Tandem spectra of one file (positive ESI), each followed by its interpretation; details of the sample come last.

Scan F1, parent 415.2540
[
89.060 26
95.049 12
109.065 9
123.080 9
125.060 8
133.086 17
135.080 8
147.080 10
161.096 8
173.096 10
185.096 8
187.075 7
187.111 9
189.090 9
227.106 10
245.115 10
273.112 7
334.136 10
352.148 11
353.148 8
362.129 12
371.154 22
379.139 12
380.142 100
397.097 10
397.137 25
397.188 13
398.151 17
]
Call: The ion is C18H39O10+. This scan alone may not settle the call. Elutes at 235 s.

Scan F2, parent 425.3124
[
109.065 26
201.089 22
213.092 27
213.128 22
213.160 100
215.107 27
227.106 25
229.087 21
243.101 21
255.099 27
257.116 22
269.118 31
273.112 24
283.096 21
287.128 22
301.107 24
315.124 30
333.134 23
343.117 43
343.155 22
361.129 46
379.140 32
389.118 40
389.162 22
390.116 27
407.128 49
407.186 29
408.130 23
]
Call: Ion formula probably C22H41N4O4+. This scan alone may not settle the call. Elutes at 235 s.

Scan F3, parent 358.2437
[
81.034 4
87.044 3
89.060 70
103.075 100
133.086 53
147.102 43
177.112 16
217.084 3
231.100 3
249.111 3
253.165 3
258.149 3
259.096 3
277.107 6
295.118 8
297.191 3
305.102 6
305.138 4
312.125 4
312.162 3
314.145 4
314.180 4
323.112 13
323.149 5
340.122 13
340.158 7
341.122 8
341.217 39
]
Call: [M+NH4]+ of C15H32O8; a weak lead is COCCOCCOCCOCCOCCOCCOCCO or something close to it. Likely class: Organooxygen compounds. (p = 0.51). Elutes at 241 s.
Possible structures for C15H32O8 [M+NH4]+ (probability): COCCOCCOCCOCCOCCOCCOCCO, p=0.40 | something else, p=0.60
Fragment ions: 89.060 = C4H9O2+ | 103.075 = C5H11O2+ | 133.086 = C6H13O3+ | 147.102 = C7H15O3+ | 177.112 = C8H17O4+ | 341.217 = C15H33O8+

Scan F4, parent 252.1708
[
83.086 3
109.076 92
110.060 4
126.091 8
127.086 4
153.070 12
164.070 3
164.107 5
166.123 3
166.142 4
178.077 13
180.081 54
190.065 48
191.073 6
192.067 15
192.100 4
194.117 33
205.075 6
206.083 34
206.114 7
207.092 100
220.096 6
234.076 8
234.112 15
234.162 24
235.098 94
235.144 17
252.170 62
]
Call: Precursor loses NH3 to 235.144. Small ions: 126.091 C7H12NO+, 109.076 C6H9N2+. Formula: undetermined. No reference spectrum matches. Elutes at 242 s.

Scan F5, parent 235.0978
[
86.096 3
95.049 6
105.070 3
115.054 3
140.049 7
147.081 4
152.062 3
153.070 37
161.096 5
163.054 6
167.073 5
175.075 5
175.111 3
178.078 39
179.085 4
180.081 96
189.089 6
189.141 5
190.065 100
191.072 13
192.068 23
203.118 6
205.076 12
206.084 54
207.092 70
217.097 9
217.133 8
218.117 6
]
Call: The ion is C14H11N4+. Elutes at 242 s.

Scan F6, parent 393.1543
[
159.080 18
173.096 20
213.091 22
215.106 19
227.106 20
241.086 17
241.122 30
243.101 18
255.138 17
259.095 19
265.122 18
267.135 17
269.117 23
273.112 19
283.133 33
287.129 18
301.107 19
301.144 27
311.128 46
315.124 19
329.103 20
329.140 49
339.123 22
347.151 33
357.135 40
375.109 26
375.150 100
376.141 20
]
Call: Precursor loses 3 H2O to 339.123, C6H12O6 to 213.091. Formula: undetermined. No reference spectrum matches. Elutes at 242 s.

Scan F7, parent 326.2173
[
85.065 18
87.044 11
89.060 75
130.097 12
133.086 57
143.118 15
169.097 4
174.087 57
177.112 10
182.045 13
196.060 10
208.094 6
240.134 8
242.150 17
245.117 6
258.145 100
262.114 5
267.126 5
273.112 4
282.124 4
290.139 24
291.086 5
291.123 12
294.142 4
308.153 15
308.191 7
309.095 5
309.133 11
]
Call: Small ions: 174.087 C6H12N3O3+, 143.118 C7H15N2O+, 133.086 C6H13O3+, 130.097 C5H12N3O+, 89.060 C4H9O2+, 87.044 C4H7O2+, 85.065 C5H9O+. Formula: undetermined. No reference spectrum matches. Elutes at 245 s.

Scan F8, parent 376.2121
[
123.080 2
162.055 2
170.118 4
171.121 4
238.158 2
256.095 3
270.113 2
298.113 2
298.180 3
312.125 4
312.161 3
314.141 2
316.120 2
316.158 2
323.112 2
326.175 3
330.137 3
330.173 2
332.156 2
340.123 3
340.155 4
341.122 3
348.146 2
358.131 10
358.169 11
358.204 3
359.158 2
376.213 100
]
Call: Small ions: 170.118 C9H16NO2+, 123.080 C8H11O+. Formula: undetermined. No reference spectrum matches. Elutes at 246 s.

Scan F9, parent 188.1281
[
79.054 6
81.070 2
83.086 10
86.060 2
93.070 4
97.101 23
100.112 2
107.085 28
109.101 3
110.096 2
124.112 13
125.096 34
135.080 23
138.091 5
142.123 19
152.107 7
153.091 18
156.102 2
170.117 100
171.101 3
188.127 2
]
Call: Tentatively 9-amino-9-oxononanoic acid, NC(=O)CCCCCCCC(=O)O (C9H17NO3, [M+H]+). (p = 0.53). Elutes at 247 s.
Possible structures for C9H17NO3 [M+H]+ (probability): 9-amino-9-oxononanoic acid, NC(=O)CCCCCCCC(=O)O, p=0.53 | 8-amino-7-oxononanoic acid, CC(N)C(=O)CCCCCC(=O)O, p=0.07 | 8-amino-2-methyl-8-oxooctanoic acid, CC(CCCCCC(N)=O)C(=O)O, p=0.05 | something else, p=0.35
Fragment ions: 79.054 = C6H7+ | 83.086 = C6H11+ | 93.070 = C7H9+ | 97.101 = C7H13+ | 107.085 = C8H11+ | 124.112 = C8H14N+ | 125.096 = C8H13O+ | 135.080 = C9H11O+ | 138.091 = C8H12NO+ | 142.123 = C8H16NO+ | 152.107 = C9H14NO+ | 153.091 = C9H13O2+ | 170.117 = C9H16NO2+ | 188.127 = C9H18NO3+ precursor

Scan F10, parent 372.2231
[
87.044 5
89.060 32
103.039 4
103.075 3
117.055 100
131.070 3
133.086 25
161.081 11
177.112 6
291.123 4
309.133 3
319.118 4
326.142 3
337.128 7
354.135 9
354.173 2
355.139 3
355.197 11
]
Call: [M+NH4]+ of C15H30O9, probably COC(=O)COCCOCCOCCOCCOCCOCCO. (p = 0.72). Elutes at 247 s.
Possible structures for C15H30O9 [M+NH4]+ (probability): COC(=O)COCCOCCOCCOCCOCCOCCO, p=0.72 | O=C(O)CCOCCOCCOCCOCCOCCOCCO, p=0.05 | something else, p=0.23
Fragment ions: 87.044 = C4H7O2+ | 89.060 = C4H9O2+ (piece *CCOCCO) | 117.055 = C5H9O3+ | 133.086 = C6H13O3+ (piece *CCOCCOCCO) | 161.081 = C7H13O4+ | 177.112 = C8H17O4+ (piece *CCOCCOCCOCCO) | 355.197 = C15H31O9+

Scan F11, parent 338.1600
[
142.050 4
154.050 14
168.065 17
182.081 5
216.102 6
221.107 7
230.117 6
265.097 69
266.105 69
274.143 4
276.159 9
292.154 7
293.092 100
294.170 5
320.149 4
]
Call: Small ions: 168.065 C8H10NO3+, 154.050 C7H8NO3+. Formula: undetermined. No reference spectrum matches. Elutes at 248 s.

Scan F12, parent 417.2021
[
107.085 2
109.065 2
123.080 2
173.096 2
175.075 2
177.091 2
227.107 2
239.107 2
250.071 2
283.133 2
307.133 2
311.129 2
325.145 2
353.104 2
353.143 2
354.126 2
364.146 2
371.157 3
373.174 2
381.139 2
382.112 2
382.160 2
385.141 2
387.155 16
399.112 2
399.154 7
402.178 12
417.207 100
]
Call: Small ions: 173.096 C12H13O+, 123.080 C8H11O+, 109.065 C7H9O+, 107.085 C8H11+. Formula: undetermined. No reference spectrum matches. Elutes at 248 s.

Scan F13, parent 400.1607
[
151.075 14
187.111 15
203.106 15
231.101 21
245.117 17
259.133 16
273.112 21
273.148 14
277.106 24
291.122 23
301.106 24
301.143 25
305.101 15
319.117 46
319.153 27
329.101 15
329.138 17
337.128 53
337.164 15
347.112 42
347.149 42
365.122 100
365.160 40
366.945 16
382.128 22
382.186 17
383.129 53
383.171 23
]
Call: Ion C18H26NO9+, likely [M+NH4]+ of C18H22O9; structure open. (p = 0.95). Elutes at 250 s.
Fragment ions: 151.075 = C9H11O2+ | 187.111 = C13H15O+ | 203.106 = C13H15O2+ | 231.101 = C14H15O3+ | 245.117 = C15H17O3+ | 259.133 = C16H19O3+ | 273.112 = C16H17O4+ | 273.148 = C17H21O3+ | 277.106 = C15H17O5+ | 291.122 = C16H19O5+ | 301.106 = C17H17O5+ | 305.101 = C16H17O6+ | 319.117 = C17H19O6+ | 329.101 = C18H17O6+ | 337.128 = C17H21O7+ | 347.112 = C18H19O7+

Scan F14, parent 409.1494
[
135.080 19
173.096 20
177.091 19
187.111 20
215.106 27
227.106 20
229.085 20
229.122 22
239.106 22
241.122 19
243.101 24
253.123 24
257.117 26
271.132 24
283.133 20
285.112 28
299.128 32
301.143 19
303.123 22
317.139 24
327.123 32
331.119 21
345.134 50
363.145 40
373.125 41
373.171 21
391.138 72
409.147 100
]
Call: Ion C20H25O9+, likely [M+H]+ of C20H24O9; structure open. (p = 0.90). Elutes at 250 s.
Possible structures for C20H24O9 [M+H]+ (probability): Eurycomanone, C=C1C(O)C2(O)OCC34C(CC5C(C)=CC(=O)C(O)C5(C)C23)OC(=O)C(O)C14O, p=0.09 | CC1C(=O)OC2C(O)C34C5CC(C(C)(C)C)C36CC(=O)OC6OC4(C(=O)O5)C12O, p=0.08 | CC1=CC(=O)C(O)C2(C)C1CC1OC(=O)C(O)C3(O)C(C)C4(O)C(=O)OCC13C42, p=0.03 | something else, p=0.80
Fragment ions: 135.080 = C9H11O+ | 173.096 = C12H13O+ | 177.091 = C11H13O2+ | 187.111 = C13H15O+ | 215.106 = C14H15O2+ | 227.106 = C15H15O2+ | 229.085 = C14H13O3+ | 229.122 = C15H17O2+ | 239.106 = C16H15O2+ | 241.122 = C16H17O2+ | 243.101 = C15H15O3+ | 253.123 = C17H17O2+ | 257.117 = C16H17O3+ | 271.132 = C17H19O3+ | 283.133 = C18H19O3+ | 285.112 = C17H17O4+ | 299.128 = C18H19O4+ | 301.143 = C18H21O4+ | 303.123 = C17H19O5+ | 317.139 = C18H21O5+ | 327.123 = C19H19O5+ | 345.134 = C19H21O6+ | 391.138 = C20H23O8+ | 409.147 = C20H25O9+ precursor

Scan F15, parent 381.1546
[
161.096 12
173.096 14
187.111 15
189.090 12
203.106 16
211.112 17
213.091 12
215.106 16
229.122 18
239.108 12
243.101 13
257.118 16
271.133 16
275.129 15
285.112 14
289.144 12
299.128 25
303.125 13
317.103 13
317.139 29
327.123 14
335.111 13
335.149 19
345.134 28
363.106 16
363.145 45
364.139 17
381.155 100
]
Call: Ion C19H25O8+, likely [M+H]+ of C19H24O8; structure open. (p = 0.96). Elutes at 251 s.
Fragment ions: 161.096 = C11H13O+ | 173.096 = C12H13O+ | 187.111 = C13H15O+ | 189.090 = C12H13O2+ | 203.106 = C13H15O2+ | 211.112 = C15H15O+ | 213.091 = C14H13O2+ | 215.106 = C14H15O2+ | 229.122 = C15H17O2+ | 243.101 = C15H15O3+ | 257.118 = C16H17O3+ | 271.133 = C17H19O3+ | 275.129 = C16H19O4+ | 285.112 = C17H17O4+ | 289.144 = C17H21O4+ | 299.128 = C18H19O4+ | 317.139 = C18H21O5+ | 327.123 = C19H19O5+ | 335.149 = C18H23O6+ | 345.134 = C19H21O6+ | 381.155 = C19H25O8+ precursor

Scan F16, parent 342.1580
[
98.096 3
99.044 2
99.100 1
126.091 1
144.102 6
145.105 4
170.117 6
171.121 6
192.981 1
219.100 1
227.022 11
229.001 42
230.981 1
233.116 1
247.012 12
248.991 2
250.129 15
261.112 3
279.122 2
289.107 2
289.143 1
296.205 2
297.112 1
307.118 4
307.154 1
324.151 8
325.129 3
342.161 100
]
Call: Small ions: 170.117 C9H16NO2+, 144.102 C7H14NO2+, 98.096 C6H12N+. Formula: undetermined. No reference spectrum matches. Elutes at 252 s.

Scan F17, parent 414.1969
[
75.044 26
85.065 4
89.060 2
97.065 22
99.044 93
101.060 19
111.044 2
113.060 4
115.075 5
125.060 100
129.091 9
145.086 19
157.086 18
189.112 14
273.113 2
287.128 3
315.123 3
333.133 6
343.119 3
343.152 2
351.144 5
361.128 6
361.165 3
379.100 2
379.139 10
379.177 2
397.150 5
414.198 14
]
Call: Ion C16H32NO11+, likely [M+NH4]+ of C16H28O11; structure open. (p = 0.79). Elutes at 252 s.
Fragment ions: 75.044 = C3H7O2+ | 97.065 = C6H9O+ | 99.044 = C5H7O2+ | 101.060 = C5H9O2+ | 115.075 = C6H11O2+ | 125.060 = C7H9O2+ | 129.091 = C7H13O2+ | 145.086 = C7H13O3+ | 157.086 = C8H13O3+ | 189.112 = C9H17O4+ | 414.198 = C16H32NO11+ precursor

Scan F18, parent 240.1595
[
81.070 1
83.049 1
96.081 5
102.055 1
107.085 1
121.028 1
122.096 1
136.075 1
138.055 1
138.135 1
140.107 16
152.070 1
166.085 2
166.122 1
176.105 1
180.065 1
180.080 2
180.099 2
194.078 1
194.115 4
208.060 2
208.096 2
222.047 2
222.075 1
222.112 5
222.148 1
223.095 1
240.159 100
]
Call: Ion C13H22NO3+, likely [M+H]+ of C13H21NO3; structure open. (p = 0.81). Elutes at 253 s.
Possible structures for C13H21NO3 [M+H]+ (probability): CC=C(C)C(=O)OC1CC2CC(O)C(C1)N2C, p=0.10 | Macrophylline, CC=C(C)C(=O)OCC1C(O)CN2CCCC12, p=0.08 | CC=C(C)C(=O)OC1CC2CCC(C1O)N2C (in silico), p=0.05 | something else, p=0.77
Fragment ions: 81.070 = C6H9+ | 83.049 = C5H7O+ | 96.081 = C6H10N+ | 102.055 = C4H8NO2+ | 107.085 = C8H11+ | 121.028 = C7H5O2+ | 122.096 = C8H12N+ | 136.075 = C8H10NO+ | 138.055 = C7H8NO2+ | 140.107 = C8H14NO+ | 152.070 = C8H10NO2+ | 166.085 = C9H12NO2+ | 166.122 = C10H16NO+ | 222.148 = C13H20NO2+ | 240.159 = C13H22NO3+ precursor

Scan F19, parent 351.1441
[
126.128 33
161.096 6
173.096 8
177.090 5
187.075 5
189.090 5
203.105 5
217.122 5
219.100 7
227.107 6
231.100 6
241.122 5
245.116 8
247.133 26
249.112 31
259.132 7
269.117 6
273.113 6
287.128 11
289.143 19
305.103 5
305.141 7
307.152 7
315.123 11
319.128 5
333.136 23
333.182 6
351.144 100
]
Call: Ion C18H23O7+, likely [M+H]+ of C18H22O7; structure open. (p = 0.95). Elutes at 253 s.
Possible structures for C18H22O7 [M+H]+ (probability): CCc1oc(=O)cc2c1CC1OC(=O)C3(C)C(O)C(O)C(O)C2(C)C13, p=0.10 | CC(C)c1oc(=O)cc2c1C(O)C1OC(=O)C3CC(O)C(O)C2(C)C31, p=0.07 | something else, p=0.83
Fragment ions: 161.096 = C11H13O+ | 173.096 = C12H13O+ | 177.090 = C11H13O2+ | 187.075 = C12H11O2+ | 189.090 = C12H13O2+ | 217.122 = C14H17O2+ | 227.107 = C15H15O2+ | 241.122 = C16H17O2+ | 247.133 = C15H19O3+ | 249.112 = C14H17O4+ | 259.132 = C16H19O3+ | 269.117 = C17H17O3+ | 287.128 = C17H19O4+ | 289.143 = C17H21O4+ | 315.123 = C18H19O5+ | 351.144 = C18H23O7+ precursor

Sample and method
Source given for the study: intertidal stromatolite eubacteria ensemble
MS platform: Q Exactive
This injection: material: pool water (dissolved organic matter); method: C18 reverse phase, positive ESI, Q Exactive; site: S1; setting: stromatolite barrage pool
Project: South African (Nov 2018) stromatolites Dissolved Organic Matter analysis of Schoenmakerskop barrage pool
